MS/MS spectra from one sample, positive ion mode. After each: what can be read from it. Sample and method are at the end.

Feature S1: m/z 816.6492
816.646: 100 precursor | 758.571: 10 C42H81NO8P+ loss of C4H10 | 617.585: 3 C41H77O3+ | 184.074: 17 C5H15NO4P+
Result: C46H91NO8P+; most likely C46H90NO8P as [M+H]+. No structure assigned. Confidence 0.83. Elutes at 8.1 min.

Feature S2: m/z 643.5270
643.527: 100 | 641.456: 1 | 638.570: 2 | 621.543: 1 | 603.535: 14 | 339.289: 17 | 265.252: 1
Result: Tentative composition C39H72NaO5+. Elutes at 8.1 min.

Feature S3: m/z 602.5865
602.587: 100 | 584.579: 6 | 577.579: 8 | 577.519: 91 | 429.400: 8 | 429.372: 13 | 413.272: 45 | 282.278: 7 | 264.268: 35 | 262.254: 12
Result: Tentative composition C40H76NO2+. This scan alone may not settle the call. Elutes at 8.1 min.

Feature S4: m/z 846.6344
846.636: 100 precursor | 788.667: 20 | 788.613: 26 | 787.665: 2 | 787.556: 2 C45H81NaO7P+ loss of C3H9N | 706.571: 4 | 565.555: 7 C37H73O3+ | 184.073: 21
Result: Likely the lipid PC O-40:4 (C48H90NO7P, [M+Na]+). This scan alone may not settle the call. Confidence 0.76. Elutes at 7.8 min.

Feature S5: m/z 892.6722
892.680: 69 precursor | 866.663: 100 C50H93NO8P+ loss of C2H2 | 842.665: 21 C48H93NO8P+ loss of C4H2 | 823.671: 3 | 184.074: 26 C5H15NO4P+
Result: A weak lead: PC 44:5, C52H94NO8P, [M+H]+. Confidence 0.68. Elutes at 8.2 min.

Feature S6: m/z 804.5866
804.589: 100 precursor | 784.584: 36 | 782.595: 4 | 761.544: 1 | 663.569: 7 | 643.592: 8 | 641.586: 4 C43H77O3+ | 420.323: 11 | 385.273: 22 | 184.073: 5 C5H15NO4P+
Result: Tentative composition C47H83NO7P+. This scan alone may not settle the call. Confidence 0.88. Elutes at 7.8 min.

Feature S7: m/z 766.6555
766.652: 100 precursor | 756.586: 18 | 707.531: 2 | 615.571: 2 C41H75O3+ | 604.596: 2 | 588.608: 1 C40H78NO+ | 586.592: 5 C40H76NO+ | 420.323: 3 | 337.274: 4 C21H37O3+ | 264.268: 14 C18H34N+
Result: Tentative composition C46H88NO7+. Confidence 0.74. Elutes at 8.0 min.

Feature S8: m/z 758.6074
643.524: 46 | 617.585: 100 C41H77O3+ | 184.073: 81 C5H15NO4P+
Result: Tentative composition C43H85NO7P+. Confidence 0.83. Elutes at 8.1 min.

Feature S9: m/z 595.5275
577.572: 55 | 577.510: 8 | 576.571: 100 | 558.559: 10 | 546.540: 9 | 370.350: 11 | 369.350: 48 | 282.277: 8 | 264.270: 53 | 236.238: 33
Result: Composition C37H71O5+; not identified further. This scan alone may not settle the call. Some main peaks are unassigned, so the spectrum may be mixed. Elutes at 8.1 min.

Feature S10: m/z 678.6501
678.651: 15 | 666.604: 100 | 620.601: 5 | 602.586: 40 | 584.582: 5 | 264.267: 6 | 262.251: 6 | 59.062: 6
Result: Reads as inorganic or metal-containing ion. This scan alone may not settle the call. Confidence 0.78. Elutes at 8.1 min.

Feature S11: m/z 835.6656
835.665: 79 precursor | 817.650: 100 C47H91N2NaO5P+ loss of H2O | 809.619: 12 | 776.592: 12 C44H84NNaO6P+ loss of C3H9N | 652.599: 5 | 184.074: 18
Result: Likely the lipid SM 42:2;O2 (C47H93N2O6P, [M+Na]+). Confidence 0.86. Elutes at 8.1 min.

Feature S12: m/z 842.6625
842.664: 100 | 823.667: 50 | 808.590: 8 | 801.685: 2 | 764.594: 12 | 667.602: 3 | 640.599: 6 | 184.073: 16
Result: Tentative composition C48H93NO8P+. Elutes at 8.2 min.

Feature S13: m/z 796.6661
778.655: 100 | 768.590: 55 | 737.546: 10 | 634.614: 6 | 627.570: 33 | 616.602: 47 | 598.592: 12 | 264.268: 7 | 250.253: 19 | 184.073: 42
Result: Neutral losses: H2O to 778.655, C6H12O6 to 616.602. Elutes at 7.7 min.

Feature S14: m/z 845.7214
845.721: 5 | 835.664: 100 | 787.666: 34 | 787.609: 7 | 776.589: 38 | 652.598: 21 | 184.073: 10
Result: Tentative composition C48H97N2O9+. This ion alone may not settle the call. Some main peaks are unassigned, so the spectrum may be mixed. Elutes at 7.9 min.

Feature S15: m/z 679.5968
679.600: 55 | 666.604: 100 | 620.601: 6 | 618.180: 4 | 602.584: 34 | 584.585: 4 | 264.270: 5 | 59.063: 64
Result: Reads as inorganic or metal-containing ion. This scan alone may not settle the call. Confidence 0.78. Elutes at 8.1 min.

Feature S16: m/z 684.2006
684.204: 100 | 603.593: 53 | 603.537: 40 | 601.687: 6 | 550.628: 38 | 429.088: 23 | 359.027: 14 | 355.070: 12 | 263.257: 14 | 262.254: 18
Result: Reads as siloxane background ion. This scan alone may not settle the call. Confidence 0.93. Elutes at 8.1 min.

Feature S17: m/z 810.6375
808.011: 4 | 780.591: 87 C45H83NO7P+ loss of C2H6 | 762.598: 11 | 751.525: 17 | 639.571: 38 C43H75O3+ | 627.533: 11 C41H71O4+ | 392.293: 7 | 389.306: 23 C25H41O3+ | 184.074: 100 C5H15NO4P+
Result: Tentative composition C47H89NO7P+. Confidence 0.74. Elutes at 7.7 min.

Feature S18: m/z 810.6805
792.671: 100 C48H90NO7+ loss of H2O | 790.631: 21 | 648.627: 6 C42H82NO3+ | 630.618: 44 C42H80NO2+ | 612.606: 12 C42H78NO+ | 264.269: 23 C18H34N+ | 184.074: 16
Result: A weak lead: HexCer 42:2;O2, C48H91NO8, [M+H]+. Confidence 0.55. Elutes at 7.9 min.

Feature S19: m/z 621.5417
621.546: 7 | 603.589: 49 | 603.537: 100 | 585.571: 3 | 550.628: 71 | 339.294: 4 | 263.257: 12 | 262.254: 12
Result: Reads as inorganic or metal-containing ion. Confidence 0.80. Elutes at 8.1 min.

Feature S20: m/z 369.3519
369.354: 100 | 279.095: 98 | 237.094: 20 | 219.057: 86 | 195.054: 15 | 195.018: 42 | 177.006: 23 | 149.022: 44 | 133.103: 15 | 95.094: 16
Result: Tentative composition C27H45+. This scan alone may not settle the call. Some main peaks are unassigned, so the spectrum may be mixed. Elutes at 8.0 min.

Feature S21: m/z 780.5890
780.590: 100 precursor | 762.600: 39 | 721.503: 5 | 639.571: 27 C43H75O3+ | 392.292: 8 | 389.305: 19 C25H41O3+ | 184.073: 10 C5H15NO4P+
Result: Tentative composition C45H83NO7P+. Class: Glycerophospholipids. Confidence 0.79. Elutes at 7.7 min.

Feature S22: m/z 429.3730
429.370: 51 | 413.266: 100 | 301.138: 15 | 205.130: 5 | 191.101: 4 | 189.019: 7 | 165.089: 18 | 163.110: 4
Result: Tentative composition C29H49O2+. This scan alone may not settle the call. Some main peaks are unassigned, so the spectrum may be mixed. Elutes at 8.1 min.

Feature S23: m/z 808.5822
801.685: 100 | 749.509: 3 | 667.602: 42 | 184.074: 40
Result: Composition C44H84NNaO8P+; not identified further. Elutes at 8.2 min.

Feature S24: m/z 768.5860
768.590: 100 precursor | 708.510: 40 | 663.453: 35 | 627.570: 47 C42H75O3+ | 607.391: 18 | 567.557: 2 | 551.330: 13 | 495.265: 11 | 439.203: 2 | 184.073: 7 C5H15NO4P+
Result: Tentative composition C44H83NO7P+. This scan alone may not settle the call. Confidence 0.76. Elutes at 7.7 min.

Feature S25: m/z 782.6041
782.599: 100 precursor | 748.621: 10 | 641.587: 61 C43H77O3+ | 184.073: 10 C5H15NO4P+
Result: Tentative composition C45H85NO7P+. Confidence 0.88. Elutes at 7.8 min.

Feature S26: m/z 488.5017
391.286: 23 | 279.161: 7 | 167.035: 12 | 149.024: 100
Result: Composition C30H66NO3+; not identified further. This scan alone may not settle the call. Elutes at 8.1 min.

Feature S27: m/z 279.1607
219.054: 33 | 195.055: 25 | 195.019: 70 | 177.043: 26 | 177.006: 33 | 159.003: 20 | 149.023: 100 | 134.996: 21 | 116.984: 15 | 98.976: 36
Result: C16H23O4+; most likely C16H22O4 as [M+H]+. No structure assigned. Some main peaks are unassigned, so the spectrum may be mixed. Elutes at 8.0 min.

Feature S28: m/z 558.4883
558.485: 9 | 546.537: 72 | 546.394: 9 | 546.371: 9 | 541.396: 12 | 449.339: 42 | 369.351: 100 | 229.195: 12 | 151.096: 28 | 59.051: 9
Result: Tentative composition C36H64NO3+. Some main peaks are unassigned, so the spectrum may be mixed. Elutes at 8.1 min.

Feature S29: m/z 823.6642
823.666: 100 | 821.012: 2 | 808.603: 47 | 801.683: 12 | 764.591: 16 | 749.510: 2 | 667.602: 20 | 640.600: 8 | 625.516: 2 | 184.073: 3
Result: Composition C46H93N2NaO6P+; not identified further. This scan alone may not settle the call. Elutes at 8.2 min.

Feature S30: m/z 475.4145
475.413: 39 precursor | 419.350: 82 C27H47O3+ loss of C4H8 | 363.182: 10 | 307.115: 7 | 205.121: 7 C13H17O2+ | 167.090: 7 | 167.071: 28 C9H11O3+ | 163.113: 21 C11H15O+ | 149.059: 100 C9H9O2+ | 107.051: 25
Result: [M+H]+ of C31H54O3; a weak lead is octadecyl 3-(3-tert-butyl-4-hydroxyphenyl)propanoate, CCCCCCCCCCCCCCCCCCOC(=O)CCc1ccc(O)c(C(C)(C)C)c1 or something close to it. Confidence 0.58. Elutes at 8.2 min.
Candidates for C31H54O3 [M+H]+, with the chance of each: octadecyl 3-(3-tert-butyl-4-hydroxyphenyl)propanoate, CCCCCCCCCCCCCCCCCCOC(=O)CCc1ccc(O)c(C(C)(C)C)c1: 0.58; tetradecyl 3-(3,5-ditert-butyl-4-hydroxyphenyl)propanoate, CCCCCCCCCCCCCCOC(=O)CCc1cc(C(C)(C)C)c(O)c(C(C)(C)C)c1: 0.06; octadecan-2-yl 3-(3-tert-butyl-4-hydroxyphenyl)propanoate, CCCCCCCCCCCCCCCCC(C)OC(=O)CCc1ccc(O)c(C(C)(C)C)c1: 0.04; octadecyl 3-(2-tert-butyl-4-hydroxyphenyl)propanoate, CCCCCCCCCCCCCCCCCCOC(=O)CCc1ccc(O)cc1C(C)(C)C: 0.04; none of these: 0.28

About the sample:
Species: Mus musculus
Preparation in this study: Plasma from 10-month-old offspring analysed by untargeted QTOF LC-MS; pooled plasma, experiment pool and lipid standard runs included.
Sample metadata: time: 10 months; treatment: maternal Mediterranean diet plus BPA; material: plasma
Title: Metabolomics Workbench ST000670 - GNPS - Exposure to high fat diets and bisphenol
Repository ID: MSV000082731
